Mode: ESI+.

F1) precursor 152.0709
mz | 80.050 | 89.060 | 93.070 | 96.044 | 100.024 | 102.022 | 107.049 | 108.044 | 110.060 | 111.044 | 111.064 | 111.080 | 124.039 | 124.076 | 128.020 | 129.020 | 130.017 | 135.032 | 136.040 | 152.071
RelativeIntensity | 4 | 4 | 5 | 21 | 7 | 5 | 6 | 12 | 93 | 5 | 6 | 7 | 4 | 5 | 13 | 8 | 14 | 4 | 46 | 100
annotation | C5H6N+ (loss of C3H4O2) | - | C7H9+ (loss of CHNO2) | C5H6NO+ (loss of C3H4O) | - | - | C7H7O+ (loss of CH3NO) | C6H6NO+ (loss of C2H4O) | C6H8NO+ (loss of C2H2O) | C6H7O2+ (loss of C2H3N) | - | - | C6H6NO2+ (loss of C2H4) | C7H10NO+ (loss of CO) | - | - | - | - | C7H6NO2+ (loss of CH4) | precursor
Interpretation: C8H10NO2+; most likely C8H9NO2 as [M+H]+. No structure assigned. (p = 0.84). RT 1.9 min.
Ranked candidates for C8H9NO2 [M+H]+: Acetaminophen, CC(=O)Nc1ccc(O)cc1, p=0.23 | 1-(5-amino-2-hydroxyphenyl)ethanone, CC(=O)c1cc(N)ccc1O, p=0.04 | other, p=0.73

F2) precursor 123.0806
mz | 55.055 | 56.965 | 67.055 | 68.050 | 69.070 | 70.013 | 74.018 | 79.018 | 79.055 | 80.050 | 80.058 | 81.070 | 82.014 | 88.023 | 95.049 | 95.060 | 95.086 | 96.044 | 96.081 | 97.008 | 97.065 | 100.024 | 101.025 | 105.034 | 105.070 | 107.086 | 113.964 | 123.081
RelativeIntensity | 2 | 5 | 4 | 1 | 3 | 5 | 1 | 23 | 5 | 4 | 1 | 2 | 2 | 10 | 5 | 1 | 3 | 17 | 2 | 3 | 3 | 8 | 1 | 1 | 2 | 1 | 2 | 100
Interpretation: C8H11O+; most likely C8H10O as [M+H]+. No structure assigned. RT 2.0 min.

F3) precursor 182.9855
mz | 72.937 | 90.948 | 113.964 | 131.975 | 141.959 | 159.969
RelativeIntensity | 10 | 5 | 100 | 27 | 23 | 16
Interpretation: Reads as inorganic or metal-containing ion. (p = 0.80). RT 2.1 min.

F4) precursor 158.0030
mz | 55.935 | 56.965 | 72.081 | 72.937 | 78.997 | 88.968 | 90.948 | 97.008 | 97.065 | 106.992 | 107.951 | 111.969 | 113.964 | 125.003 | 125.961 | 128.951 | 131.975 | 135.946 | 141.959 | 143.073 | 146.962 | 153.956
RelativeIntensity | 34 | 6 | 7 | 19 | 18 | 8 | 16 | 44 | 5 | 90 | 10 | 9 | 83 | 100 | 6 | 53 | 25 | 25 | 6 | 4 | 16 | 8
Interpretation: Reads as inorganic or metal-containing ion. (p = 0.80). RT 2.1 min.

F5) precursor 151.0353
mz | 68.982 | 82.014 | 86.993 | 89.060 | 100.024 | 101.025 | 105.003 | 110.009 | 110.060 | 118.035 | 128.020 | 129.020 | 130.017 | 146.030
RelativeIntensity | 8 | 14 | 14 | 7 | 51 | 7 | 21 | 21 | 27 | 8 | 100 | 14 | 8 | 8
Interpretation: Probably not a sample metabolite as such: magnesium adduct ion, MgC5H7N2O2+. A better scan would help confirm this. (p = 0.77). RT 2.1 min.

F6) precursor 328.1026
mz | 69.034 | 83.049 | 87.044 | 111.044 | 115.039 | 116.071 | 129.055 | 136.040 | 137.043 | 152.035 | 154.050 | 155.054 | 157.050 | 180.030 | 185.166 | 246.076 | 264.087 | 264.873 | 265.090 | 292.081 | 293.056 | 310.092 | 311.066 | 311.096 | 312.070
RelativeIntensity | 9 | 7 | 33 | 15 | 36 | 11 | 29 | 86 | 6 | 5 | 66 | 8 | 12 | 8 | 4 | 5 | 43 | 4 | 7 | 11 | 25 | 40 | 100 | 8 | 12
annotation | C4H5O+ | C5H7O+ | C4H7O2+ | C6H7O2+ | C5H7O3+ | C5H10NO2+ | C6H9O3+ | C7H6NO2+ | - | C7H6NO3+ | C7H8NO3+ | - | C7H9O4+ | C8H6NO4+ | - | C13H12NO4+ (loss of CH6O4) | C13H14NO5+ (loss of CH2O2 + H2O) | - | - | - | - | C14H16NO7+ (loss of H2O) | - | - | -
Interpretation: C14H18NO8+; most likely C14H17NO8 as [M+H]+. No structure assigned. Likely class: Benzene and substituted derivatives. (p = 0.99). RT 2.1 min.

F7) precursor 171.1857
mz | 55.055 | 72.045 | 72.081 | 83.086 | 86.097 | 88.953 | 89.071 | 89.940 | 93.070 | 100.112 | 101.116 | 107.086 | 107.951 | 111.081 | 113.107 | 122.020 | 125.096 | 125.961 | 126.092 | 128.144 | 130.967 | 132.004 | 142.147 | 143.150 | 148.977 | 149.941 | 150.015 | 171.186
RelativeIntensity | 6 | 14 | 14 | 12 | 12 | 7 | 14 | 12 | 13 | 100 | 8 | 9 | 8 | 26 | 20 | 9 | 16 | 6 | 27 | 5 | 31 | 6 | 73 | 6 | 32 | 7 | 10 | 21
annotation | C4H7+ | - | C4H10N+ (loss of C6H13N) | C6H11+ (loss of C4H12N2) | C5H12N+ (loss of C5H11N) | - | - | - | C7H9+ (loss of C3H14N2) | C6H14N+ (loss of C4H9N) | - | - | - | - | C6H13N2+ (loss of C4H10) | - | - | - | - | C8H18N+ (loss of C2H5N) | - | - | - | - | - | - | - | precursor
Interpretation: C10H23N2+; most likely C10H22N2 as [M+H]+. No structure assigned. (p = 0.83). RT 2.1 min.

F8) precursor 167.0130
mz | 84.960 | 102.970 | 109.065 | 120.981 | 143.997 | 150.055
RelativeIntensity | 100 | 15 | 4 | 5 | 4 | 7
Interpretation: Reads as inorganic or metal-containing ion. (p = 0.80). RT 2.1 min.

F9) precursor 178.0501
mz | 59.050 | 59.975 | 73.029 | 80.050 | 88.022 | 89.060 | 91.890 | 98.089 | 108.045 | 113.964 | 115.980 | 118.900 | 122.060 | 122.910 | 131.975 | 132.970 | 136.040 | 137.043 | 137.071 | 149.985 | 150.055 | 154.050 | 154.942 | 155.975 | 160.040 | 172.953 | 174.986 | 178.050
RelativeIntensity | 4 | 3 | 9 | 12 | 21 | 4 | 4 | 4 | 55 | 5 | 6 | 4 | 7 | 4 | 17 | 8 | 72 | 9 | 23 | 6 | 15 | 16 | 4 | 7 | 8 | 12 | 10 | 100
annotation | - | - | C3H5O2+ | C5H6N+ (loss of C4H2O3) | - | - | - | - | C6H6NO+ (loss of C3H2O2) | - | - | - | C7H8NO+ (loss of C2O2) | - | - | - | C7H6NO2+ (loss of C2H2O) | - | - | - | C8H8NO2+ (loss of CO) | - | - | - | C9H6NO2+ (loss of H2O) | - | - | precursor
Interpretation: Composition C9H8NO3+; not identified further. (p = 0.92). RT 2.2 min.
Ranked candidates: N-Acetyl Mesalazine, CC(=O)Nc1ccc(O)c(C(=O)O)c1 as [M+H-H2O]+, p=0.30 | 4-(furan-2-ylmethylidene)-2-methyl-1,3-oxazol-5-one, CC1=NC(=Cc2ccco2)C(=O)O1 as [M+H]+, p=0.23 | 4-(furan-3-ylmethylidene)-2-methyl-1,3-oxazol-5-one, CC1=NC(=Cc2ccoc2)C(=O)O1 as [M+H]+, p=0.12 | other, p=0.35

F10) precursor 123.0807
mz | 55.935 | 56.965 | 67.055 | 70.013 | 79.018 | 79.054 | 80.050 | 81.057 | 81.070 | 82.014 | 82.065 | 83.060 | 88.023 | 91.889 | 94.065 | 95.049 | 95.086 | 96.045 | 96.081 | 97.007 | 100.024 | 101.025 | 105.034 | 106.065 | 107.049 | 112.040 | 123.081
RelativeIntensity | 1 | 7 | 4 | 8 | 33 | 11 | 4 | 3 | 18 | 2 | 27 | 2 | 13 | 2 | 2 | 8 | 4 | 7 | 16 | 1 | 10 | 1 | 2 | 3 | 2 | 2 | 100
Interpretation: C8H11O+; most likely C8H10O as [M+H]+. No structure assigned. RT 2.2 min.

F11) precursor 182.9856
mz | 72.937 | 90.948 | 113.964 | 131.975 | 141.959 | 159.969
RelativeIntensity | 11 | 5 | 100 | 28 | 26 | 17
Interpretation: Reads as inorganic or metal-containing ion. (p = 0.80). RT 2.3 min.

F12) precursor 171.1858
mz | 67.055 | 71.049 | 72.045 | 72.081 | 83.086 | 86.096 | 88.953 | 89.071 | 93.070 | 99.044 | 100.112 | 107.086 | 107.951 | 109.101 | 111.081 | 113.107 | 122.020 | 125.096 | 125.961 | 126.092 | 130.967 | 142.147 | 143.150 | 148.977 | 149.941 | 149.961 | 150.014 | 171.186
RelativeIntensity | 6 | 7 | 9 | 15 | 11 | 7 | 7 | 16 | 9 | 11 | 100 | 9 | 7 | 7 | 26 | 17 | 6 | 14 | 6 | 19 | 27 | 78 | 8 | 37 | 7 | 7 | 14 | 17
annotation | C5H7+ | - | - | C4H10N+ (loss of C6H13N) | C6H11+ (loss of C4H12N2) | C5H12N+ (loss of C5H11N) | - | - | C7H9+ (loss of C3H14N2) | - | C6H14N+ (loss of C4H9N) | - | - | - | - | C6H13N2+ (loss of C4H10) | - | - | - | - | - | - | - | - | - | - | - | precursor
Interpretation: C10H23N2+; most likely C10H22N2 as [M+H]+. No structure assigned. (p = 0.84). RT 2.3 min.

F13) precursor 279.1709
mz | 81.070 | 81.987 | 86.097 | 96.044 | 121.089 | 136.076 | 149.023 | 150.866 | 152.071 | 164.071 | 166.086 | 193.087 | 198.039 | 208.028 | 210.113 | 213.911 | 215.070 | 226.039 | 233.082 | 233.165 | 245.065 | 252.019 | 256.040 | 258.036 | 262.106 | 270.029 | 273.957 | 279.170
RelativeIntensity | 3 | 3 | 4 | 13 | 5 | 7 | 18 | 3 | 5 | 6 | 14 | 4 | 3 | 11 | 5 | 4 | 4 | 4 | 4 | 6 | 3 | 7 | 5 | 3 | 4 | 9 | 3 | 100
annotation | C6H9+ | - | C5H12N+ | C5H6NO+ | C8H11N+• | C8H10NO+ | C8H5O3+ | - | C8H10NO2+ | C9H10NO2+ | C9H12NO2+ | C11H13O3+ (loss of C4H10N2) | - | - | C11H16NO3+ (loss of C4H7N) | - | - | - | - | C14H21N2O+ (loss of CH2O2) | - | - | - | - | - | - | - | precursor
Interpretation: Ion formula probably C15H23N2O3+. (p = 0.68). RT 2.3 min.

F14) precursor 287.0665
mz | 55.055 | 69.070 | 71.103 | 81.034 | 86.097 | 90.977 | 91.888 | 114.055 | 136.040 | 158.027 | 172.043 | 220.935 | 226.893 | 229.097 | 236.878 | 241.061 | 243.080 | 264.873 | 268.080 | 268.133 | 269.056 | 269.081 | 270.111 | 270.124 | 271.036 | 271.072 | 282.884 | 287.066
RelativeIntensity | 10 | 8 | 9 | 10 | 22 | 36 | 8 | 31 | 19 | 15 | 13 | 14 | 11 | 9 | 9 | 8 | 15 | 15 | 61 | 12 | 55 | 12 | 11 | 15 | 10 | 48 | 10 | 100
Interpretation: Losses from the precursor: H2O to 269.056, CH2O2 to 241.061. Low-mass fragments fit 86.097 C5H12N+, 81.034 C5H5O+, 69.070 C5H9+, 55.055 C4H7+. Possible markers: 86.097 (leucine or isoleucine immonium). RT 2.3 min.

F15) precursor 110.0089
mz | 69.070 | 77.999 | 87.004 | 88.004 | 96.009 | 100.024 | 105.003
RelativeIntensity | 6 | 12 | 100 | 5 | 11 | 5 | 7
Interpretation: Probably not a sample metabolite as such: magnesium adduct ion, MgC3H4NO2+. (p = 0.94). RT 2.3 min.

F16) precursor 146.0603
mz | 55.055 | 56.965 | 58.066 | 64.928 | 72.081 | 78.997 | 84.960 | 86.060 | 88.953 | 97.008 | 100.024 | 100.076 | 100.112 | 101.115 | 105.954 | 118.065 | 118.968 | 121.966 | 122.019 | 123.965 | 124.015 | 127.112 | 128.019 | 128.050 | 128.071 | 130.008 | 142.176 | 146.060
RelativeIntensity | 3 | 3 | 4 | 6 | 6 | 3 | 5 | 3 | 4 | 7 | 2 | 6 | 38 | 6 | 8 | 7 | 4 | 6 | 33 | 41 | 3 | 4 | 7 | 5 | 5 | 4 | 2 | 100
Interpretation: Composition C9H8NO+; not identified further. A better scan would help confirm this. Much of the strong signal is not assigned to this ion. RT 2.4 min.

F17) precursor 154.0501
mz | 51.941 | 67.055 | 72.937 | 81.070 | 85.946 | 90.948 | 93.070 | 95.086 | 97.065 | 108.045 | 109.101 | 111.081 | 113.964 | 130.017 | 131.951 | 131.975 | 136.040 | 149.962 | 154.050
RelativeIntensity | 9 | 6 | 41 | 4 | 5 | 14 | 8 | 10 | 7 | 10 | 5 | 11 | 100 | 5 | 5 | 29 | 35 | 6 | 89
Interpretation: C7H8NO3+; most likely C7H7NO3 as [M+H]+. No structure assigned. Much of the strong signal is not assigned to this ion. RT 2.4 min.

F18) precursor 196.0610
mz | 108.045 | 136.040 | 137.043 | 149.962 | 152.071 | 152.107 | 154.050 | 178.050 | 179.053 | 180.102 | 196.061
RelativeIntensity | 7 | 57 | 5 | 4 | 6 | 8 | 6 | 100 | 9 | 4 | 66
annotation | C6H6NO+ (loss of C3H4O3) | C7H6NO2+ (loss of C2H4O2) | - | - | C8H10NO2+ (loss of CO2) | - | C7H8NO3+ (loss of C2H2O) | C9H8NO3+ (loss of H2O) | - | - | precursor
Interpretation: Tentatively N-Acetyl Mesalazine, CC(=O)Nc1ccc(O)c(C(=O)O)c1 (C9H9NO4, [M+H]+). Likely class: Benzene and substituted derivatives. (p = 0.53). RT 2.4 min.
Ranked candidates for C9H9NO4 [M+H]+: N-Acetyl Mesalazine, CC(=O)Nc1ccc(O)c(C(=O)O)c1, p=0.53 | other, p=0.47

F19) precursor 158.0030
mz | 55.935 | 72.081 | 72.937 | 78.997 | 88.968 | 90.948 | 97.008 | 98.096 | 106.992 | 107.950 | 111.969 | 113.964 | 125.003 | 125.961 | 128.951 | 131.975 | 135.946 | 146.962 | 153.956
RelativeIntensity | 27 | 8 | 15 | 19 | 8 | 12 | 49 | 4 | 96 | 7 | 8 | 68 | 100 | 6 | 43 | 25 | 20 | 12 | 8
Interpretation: Probably not a sample metabolite as such: iron adduct ion, FeC5H10O2+. A better scan would help confirm this. (p = 0.95). RT 2.4 min.
